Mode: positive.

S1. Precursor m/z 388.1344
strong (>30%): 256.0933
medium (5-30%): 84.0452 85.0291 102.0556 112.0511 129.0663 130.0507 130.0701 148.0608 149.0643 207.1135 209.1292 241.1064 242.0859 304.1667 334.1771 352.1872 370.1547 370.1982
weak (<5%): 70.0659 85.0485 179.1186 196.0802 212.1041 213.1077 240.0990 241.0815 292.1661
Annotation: Best ion formula, uncertain: C15H22N3O9+. Another ion of the same compound would help confirm this. Estimated probability 0.53. It comes off at 290 s.
Assigned peaks: 70.0659 C4H8N+; 84.0452 C4H6NO+; 85.0291 C4H5O2+; 102.0556 C4H8NO2+; 112.0511 C4H6N3O+; 129.0663 C5H9N2O2+; 130.0507 C5H8NO3+; 148.0608 C5H10NO4+; 179.1186 C10H15N2O+; 207.1135 C11H15N2O2+; 209.1292 C11H17N2O2+; 212.1041 C9H14N3O3+; 256.0933 C10H14N3O5+

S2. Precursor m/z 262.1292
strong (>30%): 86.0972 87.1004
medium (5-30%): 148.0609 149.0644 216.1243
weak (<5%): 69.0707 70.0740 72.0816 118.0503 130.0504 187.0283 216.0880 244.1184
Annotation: Likely formula C11H19NO6 ([M+H]+, ion C11H20NO6+). Estimated probability 0.86. It comes off at 290 s.
Assigned peaks: 86.0972 C5H12N+; 148.0609 C5H10NO4+; 216.1243 C10H18NO4+ (loss of CH2O2)

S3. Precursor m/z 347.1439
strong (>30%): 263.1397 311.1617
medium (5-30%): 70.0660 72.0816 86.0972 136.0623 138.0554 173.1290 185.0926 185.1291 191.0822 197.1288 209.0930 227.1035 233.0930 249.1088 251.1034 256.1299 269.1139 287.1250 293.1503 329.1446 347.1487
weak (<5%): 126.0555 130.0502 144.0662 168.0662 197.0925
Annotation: Neutral losses: C2H4O2 to 287.1250. Small ions: 173.1290 C8H17N2O2+, 138.0554 C7H8NO2+, 136.0623 C5H6N5+, 86.0972 C5H12N+, 72.0816 C4H10N+. It comes off at 290 s.

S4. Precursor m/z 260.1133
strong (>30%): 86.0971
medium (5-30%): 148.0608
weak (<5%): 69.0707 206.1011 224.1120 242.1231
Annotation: Small ions: 148.0608 C5H10NO4+, 86.0971 C5H12N+. Candidate ion formulas, none certain: C11H18NO6+, score 0.43; C12H22NOS2+, score 0.23. It comes off at 290 s.

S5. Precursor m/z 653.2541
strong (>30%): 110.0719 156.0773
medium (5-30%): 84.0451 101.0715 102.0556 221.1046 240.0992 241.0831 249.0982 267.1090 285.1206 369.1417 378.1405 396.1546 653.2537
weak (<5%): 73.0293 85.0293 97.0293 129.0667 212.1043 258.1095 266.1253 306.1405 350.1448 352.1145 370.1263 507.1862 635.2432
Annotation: Best ion formula, uncertain: C26H37N8O12+. Estimated probability 0.88. It comes off at 290 s.
Assigned peaks: 84.0451 C4H6NO+; 101.0715 C4H9N2O+; 102.0556 C4H8NO2+; 110.0719 C5H8N3+; 129.0667 C5H9N2O2+; 156.0773 C6H10N3O2+; 221.1046 C10H13N4O2+; 240.0992 C10H14N3O4+; 241.0831 C10H13N2O5+; 249.0982 C10H17O7+; 285.1206 C11H17N4O5+; 378.1405 C15H24NO10+; 653.2537 C26H37N8O12+ (precursor)

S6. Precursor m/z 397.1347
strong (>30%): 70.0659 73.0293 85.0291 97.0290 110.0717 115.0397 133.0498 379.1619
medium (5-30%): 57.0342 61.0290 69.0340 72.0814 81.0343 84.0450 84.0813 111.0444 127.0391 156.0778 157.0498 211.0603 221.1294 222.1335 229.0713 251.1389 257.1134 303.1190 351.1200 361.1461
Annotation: Neutral losses: C12H20O10 to 73.0293. Small ions: 156.0778 C6H10N3O2+, 127.0391 C6H7O3+, 115.0397 C5H7O3+, 111.0444 C6H7O2+, 110.0717 C5H8N3+, 97.0290 C5H5O2+, 85.0291 C4H5O2+, 84.0813 C5H10N+, 84.0450 C4H6NO+, 81.0343 C5H5O+, 72.0814 C4H10N+, 70.0659 C4H8N+, 69.0340 C4H5O+, 61.0290 C2H5O2+, 57.0342 C3H5O+. It comes off at 290 s.

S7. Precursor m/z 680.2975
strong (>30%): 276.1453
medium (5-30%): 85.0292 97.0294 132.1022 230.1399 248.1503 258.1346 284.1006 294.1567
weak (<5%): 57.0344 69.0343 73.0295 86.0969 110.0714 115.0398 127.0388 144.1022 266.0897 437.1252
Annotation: Small ions: 132.1022 C6H14NO2+, 85.0292 C4H5O2+. It comes off at 290 s.

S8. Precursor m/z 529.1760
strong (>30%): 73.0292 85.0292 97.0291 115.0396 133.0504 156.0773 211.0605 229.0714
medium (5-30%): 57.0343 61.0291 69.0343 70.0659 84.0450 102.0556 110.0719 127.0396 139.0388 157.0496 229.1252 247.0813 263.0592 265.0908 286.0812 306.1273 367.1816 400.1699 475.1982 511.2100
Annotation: Small ions: 156.0773 C6H10N3O2+, 133.0504 C5H9O4+, 127.0396 C6H7O3+, 115.0396 C5H7O3+, 110.0719 C5H8N3+, 102.0556 C4H8NO2+, 97.0291 C5H5O2+, 85.0292 C4H5O2+, 84.0450 C4H6NO+, 73.0292 C3H5O2+, 70.0659 C4H8N+, 69.0343 C4H5O+, 61.0291 C2H5O2+, 57.0343 C3H5O+. It comes off at 291 s.

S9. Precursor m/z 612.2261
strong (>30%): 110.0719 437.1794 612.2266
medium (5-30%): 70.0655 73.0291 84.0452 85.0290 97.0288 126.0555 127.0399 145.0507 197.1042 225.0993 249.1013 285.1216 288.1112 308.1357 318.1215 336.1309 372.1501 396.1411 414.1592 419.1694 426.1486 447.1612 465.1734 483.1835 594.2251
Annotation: Small ions: 127.0399 C6H7O3+, 126.0555 C6H8NO2+, 110.0719 C5H8N3+, 97.0288 C5H5O2+, 85.0290 C4H5O2+, 84.0452 C4H6NO+, 73.0291 C3H5O2+, 70.0655 C4H8N+. It comes off at 291 s.

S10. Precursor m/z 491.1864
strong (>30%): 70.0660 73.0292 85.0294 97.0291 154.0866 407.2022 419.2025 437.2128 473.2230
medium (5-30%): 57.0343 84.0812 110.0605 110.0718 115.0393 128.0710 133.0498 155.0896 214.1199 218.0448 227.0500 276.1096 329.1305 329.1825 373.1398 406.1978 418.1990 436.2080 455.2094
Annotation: Best ion formula, uncertain: C20H31N2O12+. Another ion of the same compound would help confirm this. Estimated probability 0.57. It comes off at 291 s.
Assigned peaks: 57.0343 C3H5O+; 70.0660 C4H8N+; 73.0292 C3H5O2+; 84.0812 C5H10N+; 85.0294 C4H5O2+; 97.0291 C5H5O2+; 110.0605 C6H8NO+; 115.0393 C5H7O3+; 128.0710 C6H10NO2+; 133.0498 C5H9O4+; 154.0866 C8H12NO2+; 218.0448 C11H8NO4+; 276.1096 C11H18NO7+; 373.1398 C19H21N2O6+

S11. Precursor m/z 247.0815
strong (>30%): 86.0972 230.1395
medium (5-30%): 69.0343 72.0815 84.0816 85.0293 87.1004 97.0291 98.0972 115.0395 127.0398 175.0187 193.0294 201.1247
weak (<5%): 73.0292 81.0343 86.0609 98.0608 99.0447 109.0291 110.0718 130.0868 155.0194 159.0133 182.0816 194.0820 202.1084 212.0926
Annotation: Small ions: 127.0398 C6H7O3+, 115.0395 C5H7O3+, 97.0291 C5H5O2+, 85.0293 C4H5O2+, 84.0816 C5H10N+, 72.0815 C4H10N+. It comes off at 291 s.

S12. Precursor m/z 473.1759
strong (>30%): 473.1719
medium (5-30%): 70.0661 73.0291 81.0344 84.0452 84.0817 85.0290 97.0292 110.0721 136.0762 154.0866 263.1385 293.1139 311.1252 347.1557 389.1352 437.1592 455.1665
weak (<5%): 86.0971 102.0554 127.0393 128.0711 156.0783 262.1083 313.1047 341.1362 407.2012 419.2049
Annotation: Neutral losses: H2O to 455.1665, C5H8O4 to 341.1362, C6H10O5 to 311.1252, C6H12O6 to 293.1139. Candidate ion formulas, none certain: C20H29N2O11+, score 0.78. Top candidate: [M+H]+ of C20H28N2O11. If C20H29N2O11+: fragments: 455.1665 C20H27N2O10+, 389.1352 C19H21N2O7+, 341.1362 C15H21N2O7+, 313.1047 C13H17N2O7+, 311.1252 C14H19N2O6+, 293.1139 C14H17N2O5+, 262.1083 C14H16NO4+, 154.0866 C8H12NO2+, 136.0762 C8H10NO+, 128.0711 C6H10NO2+, 127.0393 C6H7O3+, 102.0554 C4H8NO2+, 97.0292 C5H5O2+, 86.0971 C5H12N+, 85.0290 C4H5O2+, 84.0817 C5H10N+, 84.0452 C4H6NO+, 81.0344 C5H5O+, 73.0291 C3H5O2+, 70.0661 C4H8N+. It comes off at 291 s.

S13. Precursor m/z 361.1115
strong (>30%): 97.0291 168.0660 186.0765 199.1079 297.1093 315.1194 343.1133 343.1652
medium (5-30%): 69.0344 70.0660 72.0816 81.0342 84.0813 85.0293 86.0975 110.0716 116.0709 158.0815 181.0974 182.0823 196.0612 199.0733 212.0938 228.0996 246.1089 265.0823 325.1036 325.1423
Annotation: Small ions: 168.0660 C8H10NO3+, 158.0815 C7H12NO3+, 116.0709 C5H10NO2+, 110.0716 C5H8N3+, 97.0291 C5H5O2+, 85.0293 C4H5O2+, 84.0813 C5H10N+, 81.0342 C5H5O+, 72.0816 C4H10N+. It comes off at 291 s.

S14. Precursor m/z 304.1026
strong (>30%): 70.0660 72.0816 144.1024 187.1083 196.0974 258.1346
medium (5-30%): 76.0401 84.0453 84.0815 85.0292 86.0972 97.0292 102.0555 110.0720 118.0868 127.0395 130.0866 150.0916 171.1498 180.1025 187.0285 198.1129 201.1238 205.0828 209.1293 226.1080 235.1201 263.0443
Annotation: Likely formula C12H17NO8 ([M+H]+, ion C12H18NO8+). Estimated probability 0.82. It comes off at 291 s.
Assigned peaks: 70.0660 C4H8N+; 72.0816 C4H10N+; 76.0401 C2H6NO2+; 84.0453 C4H6NO+; 84.0815 C5H10N+; 85.0292 C4H5O2+; 86.0972 C5H12N+; 97.0292 C5H5O2+; 102.0555 C4H8NO2+; 118.0868 C5H12NO2+; 127.0395 C6H7O3+; 130.0866 C6H12NO2+; 144.1024 C7H14NO2+; 150.0916 C9H12NO+; 180.1025 C10H14NO2+; 196.0974 C10H14NO3+; 198.1129 C10H16NO3+; 226.1080 C11H16NO4+ (loss of CH2O4)

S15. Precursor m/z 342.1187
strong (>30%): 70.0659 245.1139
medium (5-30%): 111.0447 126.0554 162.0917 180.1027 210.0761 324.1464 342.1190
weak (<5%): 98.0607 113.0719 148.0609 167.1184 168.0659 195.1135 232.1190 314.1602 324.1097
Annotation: Small ions: 126.0554 C6H8NO2+, 111.0447 C6H7O2+, 70.0659 C4H8N+. It comes off at 291 s.

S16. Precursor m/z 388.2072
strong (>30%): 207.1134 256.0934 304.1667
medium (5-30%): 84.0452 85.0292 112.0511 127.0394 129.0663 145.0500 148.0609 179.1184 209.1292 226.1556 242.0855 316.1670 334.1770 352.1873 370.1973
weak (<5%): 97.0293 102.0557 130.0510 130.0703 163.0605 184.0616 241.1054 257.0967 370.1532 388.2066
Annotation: Neutral losses: 2 H2O to 352.1873, 3 H2O to 334.1770. Small ions: 148.0609 C5H10NO4+, 145.0500 C6H9O4+, 129.0663 C5H9N2O2+, 127.0394 C6H7O3+, 112.0511 C4H6N3O+, 85.0292 C4H5O2+, 84.0452 C4H6NO+. It comes off at 291 s.

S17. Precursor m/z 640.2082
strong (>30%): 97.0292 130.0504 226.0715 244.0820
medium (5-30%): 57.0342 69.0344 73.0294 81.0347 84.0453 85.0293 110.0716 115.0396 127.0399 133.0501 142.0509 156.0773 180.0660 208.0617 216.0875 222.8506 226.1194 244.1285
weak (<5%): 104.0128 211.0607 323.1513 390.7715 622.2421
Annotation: Small ions: 156.0773 C6H10N3O2+, 142.0509 C6H8NO3+, 133.0501 C5H9O4+, 130.0504 C5H8NO3+, 127.0399 C6H7O3+, 115.0396 C5H7O3+, 110.0716 C5H8N3+, 97.0292 C5H5O2+, 85.0293 C4H5O2+, 57.0342 C3H5O+. It comes off at 291 s.

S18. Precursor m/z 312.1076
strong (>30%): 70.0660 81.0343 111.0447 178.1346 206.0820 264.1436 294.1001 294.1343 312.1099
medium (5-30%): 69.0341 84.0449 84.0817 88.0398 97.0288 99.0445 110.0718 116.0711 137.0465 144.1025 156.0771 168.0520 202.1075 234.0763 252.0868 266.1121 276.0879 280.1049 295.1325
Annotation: Neutral losses: 2 H2O to 276.0879, C2H4O2 to 252.0868. Small ions: 156.0771 C6H10N3O2+, 144.1025 C7H14NO2+, 137.0465 C5H5N4O+, 116.0711 C5H10NO2+, 111.0447 C6H7O2+, 110.0718 C5H8N3+, 99.0445 C5H7O2+, 97.0288 C5H5O2+, 88.0398 C3H6NO2+, 84.0449 C4H6NO+, 81.0343 C5H5O+, 69.0341 C4H5O+. It comes off at 291 s.

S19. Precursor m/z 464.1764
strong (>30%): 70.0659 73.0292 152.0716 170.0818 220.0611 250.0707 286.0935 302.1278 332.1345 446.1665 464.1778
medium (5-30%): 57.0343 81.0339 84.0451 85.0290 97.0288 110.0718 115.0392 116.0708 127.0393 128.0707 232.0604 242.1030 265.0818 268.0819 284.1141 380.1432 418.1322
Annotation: Likely formula C19H29NO12 ([M+H]+, ion C19H30NO12+). This scan alone may not settle the call. Estimated probability 0.73. It comes off at 292 s.
Assigned peaks: 57.0343 C3H5O+; 70.0659 C4H8N+; 73.0292 C3H5O2+; 81.0339 C5H5O+; 84.0451 C4H6NO+; 85.0290 C4H5O2+; 97.0288 C5H5O2+; 115.0392 C5H7O3+; 116.0708 C5H10NO2+; 127.0393 C6H7O3+; 128.0707 C6H10NO2+; 152.0716 C8H10NO2+; 170.0818 C8H12NO3+; 220.0611 C11H10NO4+; 242.1030 C11H16NO5+; 268.0819 C12H14NO6+; 284.1141 C13H18NO6+; 286.0935 C12H16NO7+; 332.1345 C14H22NO8+; 446.1665 C19H28NO11+ (loss of H2O); 464.1778 C19H30NO12+ (precursor)

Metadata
Source given for the study: cereal vinegar sediment (food)
Mass spectrometer: Q Exactive HF-X
Method: positive mode, HSS T3, Q Exactive HF-X
Material: cereal vinegar sediment
Extract: 80% methanol
Data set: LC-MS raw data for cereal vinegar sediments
